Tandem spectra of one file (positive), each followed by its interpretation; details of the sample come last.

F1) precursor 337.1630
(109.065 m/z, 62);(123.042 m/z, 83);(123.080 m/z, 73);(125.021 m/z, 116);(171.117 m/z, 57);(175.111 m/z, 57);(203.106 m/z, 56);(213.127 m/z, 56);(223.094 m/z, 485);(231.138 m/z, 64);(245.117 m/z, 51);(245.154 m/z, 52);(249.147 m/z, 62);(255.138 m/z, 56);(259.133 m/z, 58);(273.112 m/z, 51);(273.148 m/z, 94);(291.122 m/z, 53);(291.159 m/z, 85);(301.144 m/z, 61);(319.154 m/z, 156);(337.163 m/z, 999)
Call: Ion formula probably C18H25O6+. This scan alone may not settle the call. (p = 0.55). Observed at 345 s.
Chance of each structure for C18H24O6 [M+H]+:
  Dihydrotetrodecamycin, CC1OC(=O)C2=C1OC1C(O)C3(O)CCCCC3C(C)(C2=O)C1C: 0.15
  none of these: 0.85
Peak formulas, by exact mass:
  109.065 C7H9O+
  171.117 C13H15+
  175.111 C12H15O+
  203.106 C13H15O2+
  213.127 C15H17O+
  231.138 C15H19O2+
  245.117 C15H17O3+
  245.154 C16H21O2+
  255.138 C17H19O2+
  259.133 C16H19O3+
  273.112 C16H17O4+
  273.148 C17H21O3+
  291.122 C16H19O5+
  291.159 C17H23O4+
  301.144 C18H21O4+
  319.154 C18H23O5+
  337.163 C18H25O6+ precursor

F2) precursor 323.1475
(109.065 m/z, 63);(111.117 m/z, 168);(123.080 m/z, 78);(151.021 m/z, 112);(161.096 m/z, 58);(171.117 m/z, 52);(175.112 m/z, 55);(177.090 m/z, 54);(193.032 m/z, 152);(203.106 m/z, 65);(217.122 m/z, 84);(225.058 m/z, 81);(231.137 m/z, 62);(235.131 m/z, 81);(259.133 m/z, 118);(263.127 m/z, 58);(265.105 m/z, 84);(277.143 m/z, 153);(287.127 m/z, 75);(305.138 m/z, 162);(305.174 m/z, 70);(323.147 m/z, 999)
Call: Losses from the precursor: H2O to 305.138, 2 H2O to 287.127, CH2O2 to 277.143, CH2O2 + H2O to 259.133. Fragments with one fitting formula: 171.117 C13H15+, 111.117 C8H15+, 109.065 C7H9O+. No formula scored well. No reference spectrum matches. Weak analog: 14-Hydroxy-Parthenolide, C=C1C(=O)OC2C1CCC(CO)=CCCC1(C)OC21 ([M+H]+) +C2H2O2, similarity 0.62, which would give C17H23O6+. Observed at 346 s.

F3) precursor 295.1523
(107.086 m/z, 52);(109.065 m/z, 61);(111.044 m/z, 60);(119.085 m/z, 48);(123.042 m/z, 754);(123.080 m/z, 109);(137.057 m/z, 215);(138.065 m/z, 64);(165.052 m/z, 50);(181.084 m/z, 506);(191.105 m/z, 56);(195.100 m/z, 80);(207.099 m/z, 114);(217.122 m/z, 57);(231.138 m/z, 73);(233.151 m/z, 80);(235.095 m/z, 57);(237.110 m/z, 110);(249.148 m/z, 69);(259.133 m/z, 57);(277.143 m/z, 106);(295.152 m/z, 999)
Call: Ion formula probably C14H24NaO5+. This scan alone may not settle the call. (p = 0.71). Observed at 350 s.
Peak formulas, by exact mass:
  107.086 C8H11+
  109.065 C7H9O+
  111.044 C6H7O2+
  119.085 C9H11+
  123.042 C5H8NaO2+
  137.057 C6H10NaO2+
  165.052 C7H10NaO3+
  181.084 C8H14NaO3+
  195.100 C9H16NaO3+
  207.099 C10H16NaO3+
  217.122 C14H17O2+
  233.151 C13H22NaO2+
  235.095 C11H16NaO4+
  237.110 C11H18NaO4+
  295.152 C14H24NaO5+ precursor

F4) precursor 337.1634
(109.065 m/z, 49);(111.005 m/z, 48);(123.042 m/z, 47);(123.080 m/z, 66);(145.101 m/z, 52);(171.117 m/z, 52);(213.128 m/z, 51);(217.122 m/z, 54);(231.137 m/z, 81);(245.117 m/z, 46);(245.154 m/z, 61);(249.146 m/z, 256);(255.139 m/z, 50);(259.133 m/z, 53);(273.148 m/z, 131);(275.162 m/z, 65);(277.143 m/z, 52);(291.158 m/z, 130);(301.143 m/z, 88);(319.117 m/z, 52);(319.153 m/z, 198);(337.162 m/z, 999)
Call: Likely formula C18H24O6 ([M+H]+, ion C18H25O6+). This scan alone may not settle the call. (p = 0.77). Observed at 354 s.
Chance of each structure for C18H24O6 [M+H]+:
  Dihydrotetrodecamycin, CC1OC(=O)C2=C1OC1C(O)C3(O)CCCCC3C(C)(C2=O)C1C: 0.26
  CC(O)C1OC(=O)CC2C3(C)CCCC4(C)C(=O)OC(C43)C3OC132 (in silico): 0.04
  none of these: 0.70
Peak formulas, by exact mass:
  109.065 C7H9O+
  145.101 C11H13+
  171.117 C13H15+
  213.128 C15H17O+
  217.122 C14H17O2+
  231.137 C15H19O2+
  245.117 C15H17O3+
  245.154 C16H21O2+
  255.139 C17H19O2+
  259.133 C16H19O3+
  273.148 C17H21O3+
  277.143 C16H21O4+
  291.158 C17H23O4+
  301.143 C18H21O4+
  319.153 C18H23O5+
  337.162 C18H25O6+ precursor

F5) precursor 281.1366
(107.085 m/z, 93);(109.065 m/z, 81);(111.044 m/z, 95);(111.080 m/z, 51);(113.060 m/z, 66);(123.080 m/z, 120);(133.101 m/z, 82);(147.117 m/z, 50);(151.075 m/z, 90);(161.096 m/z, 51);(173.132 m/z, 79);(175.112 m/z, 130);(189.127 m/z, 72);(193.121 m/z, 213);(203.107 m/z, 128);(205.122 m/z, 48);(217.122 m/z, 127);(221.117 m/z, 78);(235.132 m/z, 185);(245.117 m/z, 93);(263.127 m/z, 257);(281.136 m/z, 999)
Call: Likely formula C13H22O5 ([M+Na]+, ion C13H22NaO5+). (p = 0.81). Observed at 355 s.
Peak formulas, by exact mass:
  107.085 C8H11+
  109.065 C7H9O+
  111.044 C6H7O2+
  111.080 C7H11O+
  113.060 C6H9O2+
  147.117 C11H15+
  151.075 C9H11O2+
  161.096 C11H13O+
  175.112 C12H15O+
  189.127 C13H17O+
  193.121 C10H18NaO2+
  203.107 C13H15O2+
  205.122 C13H17O2+
  221.117 C13H17O3+
  281.136 C13H22NaO5+ precursor

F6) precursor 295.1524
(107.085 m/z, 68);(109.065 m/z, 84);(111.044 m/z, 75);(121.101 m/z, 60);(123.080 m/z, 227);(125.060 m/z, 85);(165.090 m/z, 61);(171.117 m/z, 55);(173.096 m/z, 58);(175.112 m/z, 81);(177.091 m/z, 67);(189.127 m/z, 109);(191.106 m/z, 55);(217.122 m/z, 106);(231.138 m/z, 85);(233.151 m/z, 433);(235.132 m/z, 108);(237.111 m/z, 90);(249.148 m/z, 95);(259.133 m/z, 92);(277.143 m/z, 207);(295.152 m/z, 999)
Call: Ion formula probably C14H24NaO5+. This scan alone may not settle the call. (p = 0.66). Observed at 356 s.
Peak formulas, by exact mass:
  107.085 C8H11+
  109.065 C7H9O+
  111.044 C6H7O2+
  125.060 C7H9O2+
  165.090 C10H13O2+
  171.117 C13H15+
  173.096 C12H13O+
  175.112 C12H15O+
  177.091 C11H13O2+
  189.127 C13H17O+
  191.106 C12H15O2+
  217.122 C14H17O2+
  233.151 C13H22NaO2+
  235.132 C14H19O3+
  237.111 C11H18NaO4+
  295.152 C14H24NaO5+ precursor

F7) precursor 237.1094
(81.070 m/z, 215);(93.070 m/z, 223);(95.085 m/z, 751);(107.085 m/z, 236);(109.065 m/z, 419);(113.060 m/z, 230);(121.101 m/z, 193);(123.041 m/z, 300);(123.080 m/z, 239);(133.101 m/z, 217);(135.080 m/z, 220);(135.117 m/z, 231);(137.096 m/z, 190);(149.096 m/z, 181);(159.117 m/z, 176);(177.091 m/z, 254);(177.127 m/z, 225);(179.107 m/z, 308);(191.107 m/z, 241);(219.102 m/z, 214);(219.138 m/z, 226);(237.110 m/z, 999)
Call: Likely formula C11H18O4 ([M+Na]+, ion C11H18NaO4+). This scan alone may not settle the call. (p = 0.73). Observed at 356 s.
Peak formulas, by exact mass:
  81.070 C6H9+
  93.070 C7H9+
  95.085 C7H11+
  107.085 C8H11+
  109.065 C7H9O+
  113.060 C6H9O2+
  123.041 C5H8NaO2+
  135.080 C9H11O+
  135.117 C10H15+
  149.096 C10H13O+
  177.091 C11H13O2+
  179.107 C11H15O2+
  237.110 C11H18NaO4+ precursor

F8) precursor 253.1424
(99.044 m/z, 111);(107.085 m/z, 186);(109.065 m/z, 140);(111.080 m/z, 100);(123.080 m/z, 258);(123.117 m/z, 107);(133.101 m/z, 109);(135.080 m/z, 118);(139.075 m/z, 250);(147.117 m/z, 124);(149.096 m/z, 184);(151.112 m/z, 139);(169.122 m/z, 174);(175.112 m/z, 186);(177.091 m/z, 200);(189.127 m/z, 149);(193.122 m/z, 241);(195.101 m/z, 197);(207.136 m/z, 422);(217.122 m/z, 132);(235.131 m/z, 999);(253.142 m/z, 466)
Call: Ion formula probably C14H21O4+. This scan alone may not settle the call. (p = 0.86). Observed at 358 s.
Peak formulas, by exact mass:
  99.044 C5H7O2+
  107.085 C8H11+
  109.065 C7H9O+
  111.080 C7H11O+
  135.080 C9H11O+
  139.075 C8H11O2+
  147.117 C11H15+
  149.096 C10H13O+
  151.112 C10H15O+
  169.122 C10H17O2+
  175.112 C12H15O+
  177.091 C11H13O2+
  189.127 C13H17O+
  193.122 C12H17O2+
  195.101 C11H15O3+
  217.122 C14H17O2+
  253.142 C14H21O4+ precursor

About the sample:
Source given for the study: environmental samples
Acquired on: Q Exactive
Study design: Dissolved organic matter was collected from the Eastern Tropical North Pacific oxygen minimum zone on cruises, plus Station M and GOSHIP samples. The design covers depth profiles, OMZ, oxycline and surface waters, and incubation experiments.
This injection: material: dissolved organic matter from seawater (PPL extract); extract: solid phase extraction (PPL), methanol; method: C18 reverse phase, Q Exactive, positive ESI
Project: Lab ETNP 2017 and 2018
